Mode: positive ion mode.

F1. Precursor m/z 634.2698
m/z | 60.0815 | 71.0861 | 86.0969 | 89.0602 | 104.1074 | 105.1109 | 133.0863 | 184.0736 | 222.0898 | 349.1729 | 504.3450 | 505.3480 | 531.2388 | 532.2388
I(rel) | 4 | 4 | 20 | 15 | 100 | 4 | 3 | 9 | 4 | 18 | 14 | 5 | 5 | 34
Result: Fragments with one fitting formula: 104.1074 C5H14NO+, 89.0602 C4H9O2+, 86.0969 C5H12N+. RT 25.9 min.

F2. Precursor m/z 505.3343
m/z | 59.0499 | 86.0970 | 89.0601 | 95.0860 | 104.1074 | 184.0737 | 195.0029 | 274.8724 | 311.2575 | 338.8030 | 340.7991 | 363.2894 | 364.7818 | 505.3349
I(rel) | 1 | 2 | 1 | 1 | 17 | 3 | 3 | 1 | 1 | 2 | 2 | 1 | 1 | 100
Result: Fragments with one fitting formula: 104.1074 C5H14NO+, 95.0860 C7H11+, 89.0601 C4H9O2+, 86.0970 C5H12N+. RT 26.0 min.

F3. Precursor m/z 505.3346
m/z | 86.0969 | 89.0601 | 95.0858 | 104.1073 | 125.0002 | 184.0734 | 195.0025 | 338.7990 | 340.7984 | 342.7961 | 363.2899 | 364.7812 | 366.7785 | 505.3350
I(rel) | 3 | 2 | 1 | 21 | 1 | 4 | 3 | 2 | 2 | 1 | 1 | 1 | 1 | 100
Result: Fragments with one fitting formula: 104.1073 C5H14NO+, 89.0601 C4H9O2+, 86.0969 C5H12N+. RT 25.9 min.

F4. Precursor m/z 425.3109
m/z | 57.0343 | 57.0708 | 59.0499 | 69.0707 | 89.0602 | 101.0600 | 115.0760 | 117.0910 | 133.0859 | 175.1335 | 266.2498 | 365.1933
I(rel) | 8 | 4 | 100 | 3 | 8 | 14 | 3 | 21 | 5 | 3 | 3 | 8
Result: [M+H]+ of C21H44O8, probably PPG (7), CC(O)COC(C)COC(C)COC(C)COC(C)COC(C)COC(C)CO. Class: Organooxygen compounds. Confidence 0.71. RT 25.9 min.
Annotated peaks: 133.0859 C6H13O3+ | 117.0910 C6H13O2+ | 101.0600 C5H9O2+ | 89.0602 C4H9O2+ | 59.0499 C3H7O+ | 57.0343 C3H5O+
Possible structures for C21H44O8 [M+H]+ (probability): PPG (7), CC(O)COC(C)COC(C)COC(C)COC(C)COC(C)COC(C)CO, p=0.71 | something else, p=0.29

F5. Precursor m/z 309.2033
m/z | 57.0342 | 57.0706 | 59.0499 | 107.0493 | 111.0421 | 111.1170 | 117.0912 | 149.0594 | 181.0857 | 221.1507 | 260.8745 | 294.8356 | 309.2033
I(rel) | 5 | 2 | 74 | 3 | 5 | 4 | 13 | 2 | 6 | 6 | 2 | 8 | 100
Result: [M+Na]+ of C16H30O4; best candidate, uncertain: 2,2,4-Trimethyl-1,3-pentadienol diisobutyrate, CC(C)C(=O)OCC(C)(C)C(OC(=O)C(C)C)C(C)C. Confidence 0.52. RT 26.0 min.
Annotated peaks: 309.2033 C16H30NaO4+ (precursor) | 117.0912 C6H13O2+ (loss of C10H17NaO2) | 111.1170 C8H15+ (loss of C8H15NaO4) | 111.0421 C4H8NaO2+ (loss of C12H22O2) | 107.0493 C7H7O+ | 59.0499 C3H7O+ | 57.0342 C3H5O+
Possible structures for C16H30O4 [M+Na]+ (probability): 2,2,4-Trimethyl-1,3-pentadienol diisobutyrate, CC(C)C(=O)OCC(C)(C)C(OC(=O)C(C)C)C(C)C, p=0.52 | something else, p=0.48

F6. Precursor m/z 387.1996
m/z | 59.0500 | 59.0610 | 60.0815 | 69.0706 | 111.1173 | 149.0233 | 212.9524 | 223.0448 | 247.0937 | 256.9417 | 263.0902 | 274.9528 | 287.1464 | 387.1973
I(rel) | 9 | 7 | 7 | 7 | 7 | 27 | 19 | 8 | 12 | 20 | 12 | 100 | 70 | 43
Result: Fragments with one fitting formula: 149.0233 C8H5O3+, 111.1173 C8H15+, 69.0706 C5H9+, 59.0610 C2H7N2+. RT 26.1 min.

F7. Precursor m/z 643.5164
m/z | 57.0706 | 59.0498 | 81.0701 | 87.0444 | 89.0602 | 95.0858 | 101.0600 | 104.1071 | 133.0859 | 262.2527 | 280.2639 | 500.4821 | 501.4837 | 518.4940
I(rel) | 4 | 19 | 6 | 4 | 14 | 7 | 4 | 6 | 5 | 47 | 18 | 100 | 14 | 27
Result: Ion formula C36H72N2O5P+; adduct and structure open. Class: Sphingolipids. Confidence 0.92. RT 26.1 min.
Annotated peaks: 518.4940 C34H64NO2+ (loss of C2H8NO3P) | 280.2639 C18H34NO+ | 262.2527 C18H32N+ | 104.1071 C5H14NO+ | 101.0600 C5H9O2+ | 95.0858 C7H11+ | 81.0701 C6H9+ | 59.0498 C3H7O+

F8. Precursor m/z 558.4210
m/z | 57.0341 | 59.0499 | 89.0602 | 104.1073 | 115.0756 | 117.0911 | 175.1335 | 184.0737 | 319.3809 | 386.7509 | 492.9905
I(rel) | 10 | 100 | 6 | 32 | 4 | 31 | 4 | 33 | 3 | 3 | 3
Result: Fragments with one fitting formula: 117.0911 C6H13O2+, 104.1073 C5H14NO+, 89.0602 C4H9O2+, 57.0341 C3H5O+. RT 26.1 min.

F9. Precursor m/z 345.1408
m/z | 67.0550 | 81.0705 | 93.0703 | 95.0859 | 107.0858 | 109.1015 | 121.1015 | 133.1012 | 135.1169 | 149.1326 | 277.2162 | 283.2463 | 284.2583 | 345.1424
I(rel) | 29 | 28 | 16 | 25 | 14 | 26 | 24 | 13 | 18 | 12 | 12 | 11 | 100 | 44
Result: Fragments with one fitting formula: 149.1326 C11H17+, 135.1169 C10H15+, 133.1012 C10H13+, 121.1015 C9H13+, 109.1015 C8H13+, 107.0858 C8H11+, 95.0859 C7H11+, 93.0703 C7H9+, 81.0705 C6H9+, 67.0550 C5H7+. RT 26.1 min.

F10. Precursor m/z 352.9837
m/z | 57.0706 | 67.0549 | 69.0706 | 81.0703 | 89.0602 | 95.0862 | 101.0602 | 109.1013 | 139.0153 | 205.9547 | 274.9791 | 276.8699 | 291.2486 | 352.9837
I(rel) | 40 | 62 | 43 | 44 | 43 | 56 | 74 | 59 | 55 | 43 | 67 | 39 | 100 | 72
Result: Fragments with one fitting formula: 109.1013 C8H13+, 101.0602 C5H9O2+, 95.0862 C7H11+, 89.0602 C4H9O2+, 81.0703 C6H9+, 69.0706 C5H9+, 67.0549 C5H7+. RT 26.2 min.

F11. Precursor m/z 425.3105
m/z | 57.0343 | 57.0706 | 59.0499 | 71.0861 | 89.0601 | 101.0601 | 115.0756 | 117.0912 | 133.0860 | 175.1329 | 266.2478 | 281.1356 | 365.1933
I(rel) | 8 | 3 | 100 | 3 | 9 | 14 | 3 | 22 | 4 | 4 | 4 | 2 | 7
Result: [M+H]+ of C21H44O8, probably PPG (7), CC(O)COC(C)COC(C)COC(C)COC(C)COC(C)COC(C)CO. Class: Organooxygen compounds. Confidence 0.71. RT 26.0 min.
Annotated peaks: 117.0912 C6H13O2+ | 101.0601 C5H9O2+ | 89.0601 C4H9O2+ | 59.0499 C3H7O+ | 57.0343 C3H5O+
Possible structures for C21H44O8 [M+H]+ (probability): PPG (7), CC(O)COC(C)COC(C)COC(C)COC(C)COC(C)COC(C)CO, p=0.71 | something else, p=0.29

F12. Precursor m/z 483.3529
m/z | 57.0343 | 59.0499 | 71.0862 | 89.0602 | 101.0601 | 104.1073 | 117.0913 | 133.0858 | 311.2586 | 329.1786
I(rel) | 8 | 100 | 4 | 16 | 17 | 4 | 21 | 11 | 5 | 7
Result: Likely PPG (8), CC(O)COC(C)COC(C)COC(C)COC(C)COC(C)COC(C)COC(C)CO or a close isomer (C24H50O9, [M+H]+). Class: Organooxygen compounds. Confidence 0.90. RT 25.9 min.
Annotated peaks: 133.0858 C6H13O3+ | 117.0913 C6H13O2+ | 101.0601 C5H9O2+ | 89.0602 C4H9O2+ | 59.0499 C3H7O+ | 57.0343 C3H5O+
Possible structures for C24H50O9 [M+H]+ (probability): PPG (8), CC(O)COC(C)COC(C)COC(C)COC(C)COC(C)COC(C)COC(C)CO, p=0.25 | CC(O)COC(C)COC(C)COC(C)COCC(C)OCC(C)OCC(C)OCC(C)O, p=0.12 | something else, p=0.63

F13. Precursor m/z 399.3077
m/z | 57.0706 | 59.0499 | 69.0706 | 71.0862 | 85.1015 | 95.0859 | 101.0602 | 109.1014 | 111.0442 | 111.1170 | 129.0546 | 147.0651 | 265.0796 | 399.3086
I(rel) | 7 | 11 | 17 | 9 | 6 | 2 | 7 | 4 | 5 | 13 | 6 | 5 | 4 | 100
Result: Fragments with one fitting formula: 129.0546 C6H9O3+, 111.1170 C8H15+, 111.0442 C6H7O2+, 109.1014 C8H13+, 101.0602 C5H9O2+, 95.0859 C7H11+, 85.1015 C6H13+, 71.0862 C5H11+, 69.0706 C5H9+. RT 26.1 min.

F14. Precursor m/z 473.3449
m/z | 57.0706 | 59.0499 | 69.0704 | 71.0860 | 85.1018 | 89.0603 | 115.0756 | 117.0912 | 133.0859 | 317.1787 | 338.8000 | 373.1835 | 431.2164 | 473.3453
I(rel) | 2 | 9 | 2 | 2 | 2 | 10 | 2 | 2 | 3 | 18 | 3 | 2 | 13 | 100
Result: Ion formula probably C24H50NaO7+. Confidence 0.69. RT 26.0 min.
Annotated peaks: 473.3453 C24H50NaO7+ (precursor) | 117.0912 C6H13O2+ | 115.0756 C6H11O2+ | 85.1018 C6H13+ | 71.0860 C5H11+ | 69.0704 C5H9+ | 59.0499 C3H7O+ | 57.0706 C4H9+
Possible structures for C24H50O7 [M+Na]+ (probability): Hexaethylene glycol monododecyl ether, CCCCCCCCCCCCOCCOCCOCCOCCOCCOCCO, p=0.19 | CCCCCCOCC(C)OCC(C)OCC(C)OCC(C)OCC(C)OCC(C)O (in silico), p=0.03 | something else, p=0.78

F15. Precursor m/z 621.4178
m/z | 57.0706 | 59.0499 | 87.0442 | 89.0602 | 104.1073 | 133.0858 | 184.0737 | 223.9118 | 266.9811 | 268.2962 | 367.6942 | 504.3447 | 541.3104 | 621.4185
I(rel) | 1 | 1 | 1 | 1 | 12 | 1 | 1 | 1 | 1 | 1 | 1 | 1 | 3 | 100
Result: Ion formula C30H62NaO11+; adduct and structure open. This ion alone may not settle the call. RT 26.0 min.

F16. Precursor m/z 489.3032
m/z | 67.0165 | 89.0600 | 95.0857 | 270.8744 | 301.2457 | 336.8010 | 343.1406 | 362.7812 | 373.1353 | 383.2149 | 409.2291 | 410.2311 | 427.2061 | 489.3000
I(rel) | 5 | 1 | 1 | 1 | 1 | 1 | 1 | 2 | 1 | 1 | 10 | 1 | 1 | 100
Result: Fragments with one fitting formula: 95.0857 C7H11+, 89.0600 C4H9O2+. RT 26.0 min.

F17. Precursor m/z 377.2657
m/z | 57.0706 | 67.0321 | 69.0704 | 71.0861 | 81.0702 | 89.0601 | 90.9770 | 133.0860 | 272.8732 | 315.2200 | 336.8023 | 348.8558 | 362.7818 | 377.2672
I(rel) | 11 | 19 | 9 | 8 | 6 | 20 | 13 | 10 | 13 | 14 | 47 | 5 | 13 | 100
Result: Ion formula C21H38NaO4+; adduct and structure open. This ion alone may not settle the call. RT 26.1 min.

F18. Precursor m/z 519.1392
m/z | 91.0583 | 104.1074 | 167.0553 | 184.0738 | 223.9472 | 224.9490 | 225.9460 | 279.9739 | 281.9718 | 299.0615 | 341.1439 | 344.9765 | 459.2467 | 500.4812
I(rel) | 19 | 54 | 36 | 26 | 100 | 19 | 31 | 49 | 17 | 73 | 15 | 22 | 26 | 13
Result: Reads as siloxane background ion. This scan alone may not settle the call. Confidence 0.93. RT 26.1 min.

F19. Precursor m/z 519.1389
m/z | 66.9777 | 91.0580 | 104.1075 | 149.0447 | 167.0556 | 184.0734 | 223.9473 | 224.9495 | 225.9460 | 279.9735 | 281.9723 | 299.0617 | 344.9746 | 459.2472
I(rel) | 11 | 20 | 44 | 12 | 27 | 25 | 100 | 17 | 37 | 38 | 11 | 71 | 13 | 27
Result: Reads as siloxane background ion. This scan alone may not settle the call. Confidence 0.93. RT 25.9 min.

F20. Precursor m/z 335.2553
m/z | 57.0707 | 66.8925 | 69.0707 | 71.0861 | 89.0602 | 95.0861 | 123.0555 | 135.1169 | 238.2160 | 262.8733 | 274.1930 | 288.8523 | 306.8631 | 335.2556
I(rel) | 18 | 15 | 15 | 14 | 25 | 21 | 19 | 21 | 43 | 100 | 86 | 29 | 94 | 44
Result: Fragments with one fitting formula: 135.1169 C10H15+, 123.0555 C6H7N2O+, 95.0861 C7H11+, 89.0602 C4H9O2+, 71.0861 C5H11+. RT 26.1 min.

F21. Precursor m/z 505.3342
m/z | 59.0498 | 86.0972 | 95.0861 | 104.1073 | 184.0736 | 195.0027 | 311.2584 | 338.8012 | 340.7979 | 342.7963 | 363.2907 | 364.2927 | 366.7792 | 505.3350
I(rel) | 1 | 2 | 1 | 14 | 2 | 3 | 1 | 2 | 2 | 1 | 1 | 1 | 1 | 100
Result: Fragments with one fitting formula: 104.1073 C5H14NO+, 95.0861 C7H11+, 86.0972 C5H12N+, 59.0498 C3H7O+. RT 26.1 min.

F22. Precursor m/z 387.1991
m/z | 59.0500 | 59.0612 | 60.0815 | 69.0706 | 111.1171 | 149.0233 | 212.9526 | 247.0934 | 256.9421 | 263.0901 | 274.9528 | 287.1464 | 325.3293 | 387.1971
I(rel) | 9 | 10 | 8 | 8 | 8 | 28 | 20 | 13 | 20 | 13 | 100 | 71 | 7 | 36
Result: Fragments with one fitting formula: 149.0233 C8H5O3+, 111.1171 C8H15+, 69.0706 C5H9+. RT 26.0 min.

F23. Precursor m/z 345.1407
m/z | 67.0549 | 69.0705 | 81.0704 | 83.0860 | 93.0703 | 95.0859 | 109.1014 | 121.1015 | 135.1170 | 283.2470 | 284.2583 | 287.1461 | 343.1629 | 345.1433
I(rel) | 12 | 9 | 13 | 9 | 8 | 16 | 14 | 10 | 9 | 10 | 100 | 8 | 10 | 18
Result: Fragments with one fitting formula: 135.1170 C10H15+, 121.1015 C9H13+, 109.1014 C8H13+, 95.0859 C7H11+, 93.0703 C7H9+, 83.0860 C6H11+, 81.0704 C6H9+, 69.0705 C5H9+, 67.0549 C5H7+. RT 26.0 min.

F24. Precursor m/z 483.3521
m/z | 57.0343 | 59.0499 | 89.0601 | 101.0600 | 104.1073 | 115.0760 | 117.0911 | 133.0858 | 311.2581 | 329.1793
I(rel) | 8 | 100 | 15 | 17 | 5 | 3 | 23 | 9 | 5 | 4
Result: Likely PPG (8), CC(O)COC(C)COC(C)COC(C)COC(C)COC(C)COC(C)COC(C)CO or a close isomer (C24H50O9, [M+H]+). Class: Organooxygen compounds. Confidence 0.90. RT 26.0 min.
Annotated peaks: 133.0858 C6H13O3+ | 117.0911 C6H13O2+ | 101.0600 C5H9O2+ | 89.0601 C4H9O2+ | 59.0499 C3H7O+ | 57.0343 C3H5O+
Possible structures for C24H50O9 [M+H]+ (probability): PPG (8), CC(O)COC(C)COC(C)COC(C)COC(C)COC(C)COC(C)COC(C)CO, p=0.25 | CC(O)COC(C)COC(C)COC(C)COCC(C)OCC(C)OCC(C)OCC(C)O, p=0.12 | something else, p=0.63

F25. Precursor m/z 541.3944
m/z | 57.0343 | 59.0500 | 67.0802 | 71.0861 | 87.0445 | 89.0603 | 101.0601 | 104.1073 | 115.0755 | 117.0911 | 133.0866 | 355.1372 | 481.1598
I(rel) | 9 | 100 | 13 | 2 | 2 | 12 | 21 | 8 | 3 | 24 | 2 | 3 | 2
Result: Likely PPG (9), CC(O)COC(C)COC(C)COC(C)COC(C)COC(C)COC(C)COC(C)COC(C)CO or a close isomer (C27H56O10, [M+H]+). Class: Organooxygen compounds. Confidence 0.90. RT 26.0 min.
Annotated peaks: 117.0911 C6H13O2+ | 101.0601 C5H9O2+ | 89.0603 C4H9O2+ | 59.0500 C3H7O+ | 57.0343 C3H5O+
Possible structures for C27H56O10 [M+H]+ (probability): PPG (9), CC(O)COC(C)COC(C)COC(C)COC(C)COC(C)COC(C)COC(C)COC(C)CO, p=0.45 | something else, p=0.55

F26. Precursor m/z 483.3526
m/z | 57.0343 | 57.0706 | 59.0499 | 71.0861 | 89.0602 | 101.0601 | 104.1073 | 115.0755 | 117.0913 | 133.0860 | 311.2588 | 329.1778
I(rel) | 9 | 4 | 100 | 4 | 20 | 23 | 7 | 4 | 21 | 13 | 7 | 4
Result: Likely PPG (8), CC(O)COC(C)COC(C)COC(C)COC(C)COC(C)COC(C)COC(C)CO or a close isomer (C24H50O9, [M+H]+). Class: Organooxygen compounds. Confidence 0.90. RT 26.1 min.
Annotated peaks: 133.0860 C6H13O3+ | 117.0913 C6H13O2+ | 101.0601 C5H9O2+ | 89.0602 C4H9O2+ | 59.0499 C3H7O+ | 57.0343 C3H5O+
Possible structures for C24H50O9 [M+H]+ (probability): PPG (8), CC(O)COC(C)COC(C)COC(C)COC(C)COC(C)COC(C)COC(C)CO, p=0.25 | CC(O)COC(C)COC(C)COC(C)COCC(C)OCC(C)OCC(C)OCC(C)O, p=0.12 | something else, p=0.63

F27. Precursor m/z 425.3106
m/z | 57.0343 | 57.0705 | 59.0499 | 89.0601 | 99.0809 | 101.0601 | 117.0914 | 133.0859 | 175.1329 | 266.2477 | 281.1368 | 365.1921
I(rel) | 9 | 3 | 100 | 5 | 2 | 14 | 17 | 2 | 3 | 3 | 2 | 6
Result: [M+H]+ of C21H44O8, probably PPG (7), CC(O)COC(C)COC(C)COC(C)COC(C)COC(C)COC(C)CO. Class: Organooxygen compounds. Confidence 0.72. RT 26.1 min.
Annotated peaks: 117.0914 C6H13O2+ | 101.0601 C5H9O2+ | 89.0601 C4H9O2+ | 59.0499 C3H7O+ | 57.0343 C3H5O+
Possible structures for C21H44O8 [M+H]+ (probability): PPG (7), CC(O)COC(C)COC(C)COC(C)COC(C)COC(C)COC(C)CO, p=0.72 | something else, p=0.28

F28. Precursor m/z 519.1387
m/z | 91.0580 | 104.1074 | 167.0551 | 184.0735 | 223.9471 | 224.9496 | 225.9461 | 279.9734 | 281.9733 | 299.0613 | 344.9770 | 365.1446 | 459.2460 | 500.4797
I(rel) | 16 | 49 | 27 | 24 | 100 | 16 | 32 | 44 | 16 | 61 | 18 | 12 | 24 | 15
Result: Reads as siloxane background ion. This scan alone may not settle the call. Confidence 0.93. RT 26.0 min.

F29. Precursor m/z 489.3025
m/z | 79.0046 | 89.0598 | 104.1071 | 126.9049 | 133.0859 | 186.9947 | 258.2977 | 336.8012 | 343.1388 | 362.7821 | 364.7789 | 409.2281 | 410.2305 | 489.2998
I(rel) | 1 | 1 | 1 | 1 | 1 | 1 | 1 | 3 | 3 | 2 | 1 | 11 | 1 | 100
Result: Fragments with one fitting formula: 133.0859 C6H13O3+, 104.1071 C5H14NO+, 89.0598 C4H9O2+. RT 26.1 min.

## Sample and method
Organism or sample type: Bathymodiolus childressi
Instrument: Q Exactive
Preparation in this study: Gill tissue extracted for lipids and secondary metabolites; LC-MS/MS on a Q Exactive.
Material: gill tissue
Study: Bathymodiolus comp
